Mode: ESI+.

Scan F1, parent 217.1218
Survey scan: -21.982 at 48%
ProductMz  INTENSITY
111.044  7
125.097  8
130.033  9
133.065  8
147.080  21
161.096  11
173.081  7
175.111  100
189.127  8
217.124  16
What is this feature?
Tentative composition C14H17O2+. The call may need more than this one scan. Retention 12.1 min. CE 30.

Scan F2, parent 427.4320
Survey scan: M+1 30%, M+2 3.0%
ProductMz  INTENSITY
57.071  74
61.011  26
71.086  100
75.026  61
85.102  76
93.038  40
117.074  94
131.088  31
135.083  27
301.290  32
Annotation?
Fragments with one fitting formula: 85.102 C6H13+, 71.086 C5H11+. Retention 12.2 min. CE 30.

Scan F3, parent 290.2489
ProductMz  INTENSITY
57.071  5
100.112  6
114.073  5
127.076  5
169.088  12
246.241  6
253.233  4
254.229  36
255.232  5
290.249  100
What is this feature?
Neutral losses: 2 H2O to 254.229. Fragments with one fitting formula: 100.112 C6H14N+. Retention 12.1 min. CE 30.

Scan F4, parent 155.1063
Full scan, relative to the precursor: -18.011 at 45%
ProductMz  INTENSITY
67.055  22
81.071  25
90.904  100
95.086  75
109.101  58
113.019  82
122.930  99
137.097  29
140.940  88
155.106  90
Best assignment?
Likely formula C9H14O2 ([M+H]+, ion C9H15O2+). Much of the strong signal is not assigned to this ion. Retention 12.1 min. CE 30.

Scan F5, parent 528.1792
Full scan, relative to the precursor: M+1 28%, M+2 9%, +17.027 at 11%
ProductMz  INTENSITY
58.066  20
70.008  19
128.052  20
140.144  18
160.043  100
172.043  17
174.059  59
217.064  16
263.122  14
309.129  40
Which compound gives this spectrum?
Likely formula C26H29N3O7S ([M+H]+, ion C26H30N3O7S+). Retention 12.1 min. CE 30.
Ranked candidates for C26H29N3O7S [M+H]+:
  CC1(C)SC(C(NC(=O)Cc2ccccc2)C(=O)O)N(C(=O)CNC(=O)Cc2ccccc2)C1C(=O)O 29%
  other 71%
Annotated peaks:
  58.066 C3H8N+
  128.052 C6H10NS+
  140.144 C9H18N+
  160.043 C6H10NO2S+
  172.043 C7H10NO2S+
  174.059 C7H12NO2S+
  263.122 C14H19N2OS+

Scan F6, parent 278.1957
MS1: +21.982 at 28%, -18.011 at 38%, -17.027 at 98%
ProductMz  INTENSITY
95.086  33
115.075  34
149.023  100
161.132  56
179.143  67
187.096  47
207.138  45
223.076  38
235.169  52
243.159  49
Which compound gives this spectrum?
Likely formula C13H24O5 ([M+NH4]+, ion C13H28NO5+). Retention 12.1 min. CE 30.

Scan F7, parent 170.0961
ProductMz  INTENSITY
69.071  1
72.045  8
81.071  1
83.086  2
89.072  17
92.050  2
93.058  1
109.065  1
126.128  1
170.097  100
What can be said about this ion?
Ion formula C12H12N+; adduct and structure open. Retention 12.2 min. CE 30.

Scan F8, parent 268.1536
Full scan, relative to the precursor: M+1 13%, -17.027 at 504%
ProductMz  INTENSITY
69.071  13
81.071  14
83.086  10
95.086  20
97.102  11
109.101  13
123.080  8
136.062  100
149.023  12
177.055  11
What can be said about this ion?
Tentative composition C14H22NO4+. Much of the strong signal is not assigned to this ion. Retention 12.3 min. CE 30.

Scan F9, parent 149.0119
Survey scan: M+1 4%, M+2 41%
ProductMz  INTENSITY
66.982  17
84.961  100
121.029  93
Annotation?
Likely inorganic or metal-containing ion. A better scan would help confirm this. Retention 12.2 min. CE 30.

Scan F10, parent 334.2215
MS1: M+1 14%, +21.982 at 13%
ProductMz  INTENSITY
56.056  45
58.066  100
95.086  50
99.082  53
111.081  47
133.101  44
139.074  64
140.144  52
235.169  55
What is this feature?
Tentative composition C16H32NO6+. Retention 12.1 min. CE 30.
Annotated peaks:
  58.066 C3H8N+
  95.086 C7H11+
  99.082 C6H11O+
  111.081 C7H11O+
  133.101 C10H13+
  140.144 C9H18N+
  235.169 C15H23O2+

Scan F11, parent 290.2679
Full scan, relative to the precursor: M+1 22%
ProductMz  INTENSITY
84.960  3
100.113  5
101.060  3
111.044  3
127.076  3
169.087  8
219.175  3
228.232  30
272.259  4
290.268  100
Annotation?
Likely formula C16H35NO3 ([M+H]+, ion C16H36NO3+). Retention 12.2 min. CE 30.

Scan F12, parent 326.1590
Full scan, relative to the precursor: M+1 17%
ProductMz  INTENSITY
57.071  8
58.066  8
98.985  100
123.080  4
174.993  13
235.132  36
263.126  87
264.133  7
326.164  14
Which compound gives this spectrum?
Tentative composition C16H24NO6+. The call may need more than this one scan. Retention 12.4 min. CE 30.

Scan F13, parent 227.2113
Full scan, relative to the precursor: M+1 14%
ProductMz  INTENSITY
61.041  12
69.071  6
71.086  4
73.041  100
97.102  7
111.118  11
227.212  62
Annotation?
Likely formula C13H26N2O ([M+H]+, ion C13H27N2O+). Retention 12.1 min. CE 30.
Annotated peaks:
  69.071 C5H9+
  71.086 C5H11+
  73.041 C2H5N2O+
  97.102 C7H13+
  111.118 C8H15+
  227.212 C13H27N2O+ precursor

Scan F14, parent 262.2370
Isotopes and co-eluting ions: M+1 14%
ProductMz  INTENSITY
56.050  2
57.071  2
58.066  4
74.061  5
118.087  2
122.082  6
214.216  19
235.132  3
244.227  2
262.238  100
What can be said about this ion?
Ion formula C14H32NO3+; adduct and structure open. Retention 12.4 min. CE 30.

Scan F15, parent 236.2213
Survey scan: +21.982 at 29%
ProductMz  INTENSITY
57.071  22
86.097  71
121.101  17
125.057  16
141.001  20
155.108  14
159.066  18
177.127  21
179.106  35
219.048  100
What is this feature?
Unknown. Retention 12.2 min. CE 30.

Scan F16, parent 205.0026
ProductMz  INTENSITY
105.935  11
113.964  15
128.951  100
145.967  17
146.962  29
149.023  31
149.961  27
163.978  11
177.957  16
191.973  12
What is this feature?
Likely inorganic or metal-containing ion. Retention 12.2 min. CE 30.

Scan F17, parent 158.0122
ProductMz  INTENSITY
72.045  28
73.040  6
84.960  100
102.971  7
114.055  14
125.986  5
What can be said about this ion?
Not annotated. Retention 12.3 min. CE 30.

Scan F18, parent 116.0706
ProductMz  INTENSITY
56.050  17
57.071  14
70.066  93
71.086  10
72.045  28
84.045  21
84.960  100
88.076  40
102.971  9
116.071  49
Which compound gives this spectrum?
Likely formula C5H9NO2 ([M+H]+, ion C5H10NO2+). Retention 12.3 min. CE 30.
Annotated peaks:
  56.050 C3H6N+
  57.071 C4H9+
  70.066 C4H8N+
  72.045 C3H6NO+
  84.045 C4H6NO+
  88.076 C4H10NO+
  116.071 C5H10NO2+ precursor

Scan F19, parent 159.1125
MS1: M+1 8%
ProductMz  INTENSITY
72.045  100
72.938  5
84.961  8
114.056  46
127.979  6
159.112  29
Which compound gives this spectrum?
Tentatively N,N-dimethylmorpholine-4-carboxamide, CN(C)C(=O)N1CCOCC1 (C7H14N2O2, [M+H]+). Retention 12.1 min. CE 30.
Ranked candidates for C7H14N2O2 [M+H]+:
  N,N-dimethylmorpholine-4-carboxamide, CN(C)C(=O)N1CCOCC1 55%
  other 45%
Annotated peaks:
  72.045 C3H6NO+
  114.056 C5H8NO2+
  159.112 C7H15N2O2+ precursor

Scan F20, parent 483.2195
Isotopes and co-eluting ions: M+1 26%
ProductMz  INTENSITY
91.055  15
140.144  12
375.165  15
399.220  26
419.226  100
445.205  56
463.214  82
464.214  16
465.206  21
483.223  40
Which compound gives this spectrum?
Tentative composition C26H29F2N4O3+. Retention 12.1 min. CE 30.
Ranked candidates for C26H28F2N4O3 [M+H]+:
  CC1CN(c2c(F)c(NCc3ccccc3)c3c(=O)c(C(=O)O)cn(C4CC4)c3c2F)CC(C)N1 16%
  other 84%
Annotated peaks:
  140.144 C9H18N+
  375.165 C19H21F2N4O2+
  463.214 C26H28FN4O3+
  483.223 C26H29F2N4O3+ precursor

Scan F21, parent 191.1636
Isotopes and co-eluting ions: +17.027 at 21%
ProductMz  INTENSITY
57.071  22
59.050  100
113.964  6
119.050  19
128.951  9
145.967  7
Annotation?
Likely formula C10H22O3 ([M+H]+, ion C10H23O3+). Class: Organooxygen compounds. A better scan would help confirm this. Retention 12.3 min. CE 30.
Ranked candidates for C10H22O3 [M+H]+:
  1-(1-butoxypropan-2-yloxy)propan-2-ol, CCCCOCC(C)OCC(C)O 7%
  3-(3-butoxypropoxy)propan-1-ol, CCCCOCCCOCCCO (in silico) 3%
  other 90%
Annotated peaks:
  57.071 C4H9+
  59.050 C3H7O+

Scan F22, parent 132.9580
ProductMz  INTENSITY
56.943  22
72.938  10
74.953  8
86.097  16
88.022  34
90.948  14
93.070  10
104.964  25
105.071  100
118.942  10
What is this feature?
Likely inorganic or metal-containing ion. A better scan would help confirm this. The spectrum may be mixed. Retention 12.3 min. CE 30.

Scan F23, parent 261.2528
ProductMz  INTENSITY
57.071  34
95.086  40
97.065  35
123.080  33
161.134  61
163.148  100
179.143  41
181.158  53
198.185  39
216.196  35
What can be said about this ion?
Neutral losses: C2H7N to 216.196. Retention 12.2 min. CE 30.

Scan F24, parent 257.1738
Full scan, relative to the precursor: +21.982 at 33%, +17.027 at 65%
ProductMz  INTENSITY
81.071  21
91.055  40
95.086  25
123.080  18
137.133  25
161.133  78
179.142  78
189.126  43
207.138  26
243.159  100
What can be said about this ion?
Ion formula C14H25O4+; adduct and structure open. Retention 12.2 min. CE 30.
Annotated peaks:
  81.071 C6H9+
  91.055 C7H7+
  95.086 C7H11+
  123.080 C8H11O+
  137.133 C10H17+
  161.133 C12H17+
  207.138 C13H19O2+

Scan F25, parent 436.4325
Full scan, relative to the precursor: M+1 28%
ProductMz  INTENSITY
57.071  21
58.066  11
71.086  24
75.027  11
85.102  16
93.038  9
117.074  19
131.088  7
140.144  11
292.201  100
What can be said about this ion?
Fragments with one fitting formula: 140.144 C9H18N+, 85.102 C6H13+, 71.086 C5H11+. Retention 12.1 min. CE 30.

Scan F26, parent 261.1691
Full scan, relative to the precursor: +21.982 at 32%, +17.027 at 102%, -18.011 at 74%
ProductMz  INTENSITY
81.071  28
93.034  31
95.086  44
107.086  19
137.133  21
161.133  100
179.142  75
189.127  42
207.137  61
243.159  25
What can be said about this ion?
Tentatively 3-hydroxytridecanedioic acid, O=C(O)CCCCCCCCCC(O)CC(=O)O or a related isomer (C13H24O5, [M+H]+). Retention 12.1 min. CE 30.
Ranked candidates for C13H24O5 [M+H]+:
  3-hydroxytridecanedioic acid, O=C(O)CCCCCCCCCC(O)CC(=O)O 38%
  2-hydroxytridecanedioic acid, O=C(O)CCCCCCCCCCC(O)C(=O)O 4%
  other 58%
Annotated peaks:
  81.071 C6H9+
  93.034 C6H5O+
  95.086 C7H11+
  107.086 C8H11+
  137.133 C10H17+
  161.133 C12H17+
  243.159 C13H23O4+

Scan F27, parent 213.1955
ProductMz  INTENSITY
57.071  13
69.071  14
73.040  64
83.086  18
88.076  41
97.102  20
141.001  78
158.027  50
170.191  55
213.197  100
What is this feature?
Likely formula C12H24N2O ([M+H]+, ion C12H25N2O+). Retention 12.3 min. CE 30.
Ranked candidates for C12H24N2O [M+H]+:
  CCCCCCCCC=CCNC(N)=O (in silico) 11%
  5-nonyl-4,5-dihydro-1,3-oxazol-2-amine, CCCCCCCCCC1CN=C(N)O1 3%
  other 86%
Annotated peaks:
  57.071 C4H9+
  69.071 C5H9+
  73.040 C2H5N2O+
  83.086 C6H11+
  88.076 C4H10NO+
  97.102 C7H13+
  170.191 C11H24N+
  213.197 C12H25N2O+ precursor

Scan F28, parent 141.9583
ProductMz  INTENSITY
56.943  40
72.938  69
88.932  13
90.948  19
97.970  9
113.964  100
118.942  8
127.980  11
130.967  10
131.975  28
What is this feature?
Likely inorganic or metal-containing ion. Retention 12.4 min. CE 30.

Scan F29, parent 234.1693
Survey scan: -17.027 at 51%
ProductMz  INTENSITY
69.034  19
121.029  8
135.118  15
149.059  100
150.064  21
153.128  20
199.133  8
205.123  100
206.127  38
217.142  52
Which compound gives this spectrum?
Ion formula C11H24NO4+; adduct and structure open. Much of the strong signal is not assigned to this ion. Retention 12.3 min. CE 30.

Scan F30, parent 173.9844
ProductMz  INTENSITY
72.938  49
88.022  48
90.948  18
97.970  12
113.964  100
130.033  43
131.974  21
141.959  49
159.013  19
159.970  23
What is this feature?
Likely inorganic or metal-containing ion. Retention 12.2 min. CE 30.

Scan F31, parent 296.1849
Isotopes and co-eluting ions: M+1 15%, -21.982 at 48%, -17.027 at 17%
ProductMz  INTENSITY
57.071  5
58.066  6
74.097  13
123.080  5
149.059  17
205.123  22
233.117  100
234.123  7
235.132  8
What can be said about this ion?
Likely formula C16H22O4 ([M+NH4]+, ion C16H26NO4+). Retention 12.3 min. CE 30.

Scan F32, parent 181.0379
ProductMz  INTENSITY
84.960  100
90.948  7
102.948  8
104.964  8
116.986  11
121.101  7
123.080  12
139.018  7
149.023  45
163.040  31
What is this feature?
Likely metal adduct ion. Retention 12.3 min. CE 30.

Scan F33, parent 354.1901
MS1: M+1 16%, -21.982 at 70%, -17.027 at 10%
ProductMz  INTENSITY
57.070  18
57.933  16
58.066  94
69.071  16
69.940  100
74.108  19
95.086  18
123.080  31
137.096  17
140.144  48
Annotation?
Tentative composition C18H28NO6+. A better scan would help confirm this. Retention 12.4 min. CE 30.
Annotated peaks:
  57.070 C4H9+
  58.066 C3H8N+
  69.071 C5H9+
  95.086 C7H11+
  123.080 C8H11O+
  137.096 C9H13O+
  140.144 C9H18N+

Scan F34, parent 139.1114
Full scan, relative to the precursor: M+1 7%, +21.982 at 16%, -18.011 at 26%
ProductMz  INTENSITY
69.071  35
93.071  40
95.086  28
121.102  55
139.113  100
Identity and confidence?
Likely formula C9H14O ([M+H]+, ion C9H15O+). Retention 12.2 min. CE 30.
Ranked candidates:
  Isophorone, CC1=CC(=O)CC(C)(C)C1 as [M+H]+ 16%
  -Nonanolactone, CCCCCC1CCC(=O)O1 as [M+H-H2O]+ 4%
  2-(1-methylcyclopropyl)cyclopentan-1-one, CC1(C2CCCC2=O)CC1 as [M+H]+ 3%
  other 77%
Annotated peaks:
  69.071 C5H9+
  93.071 C7H9+
  95.086 C7H11+
  121.102 C9H13+
  139.113 C9H15O+ precursor

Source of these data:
Organism or sample type: Homo sapiens
Acquired on: Agilent 6545 QTOF
Run details: material: breast cancer cells; genotype: KDM2B knockdown (shKDM2B); strain: MDA-MB-231; extract: 80% methanol; chromatography: Reversed phase; Agilent InfityLab Poroshell 120 SB-C18 (100 x 2.1mm, 2.7um)
Title: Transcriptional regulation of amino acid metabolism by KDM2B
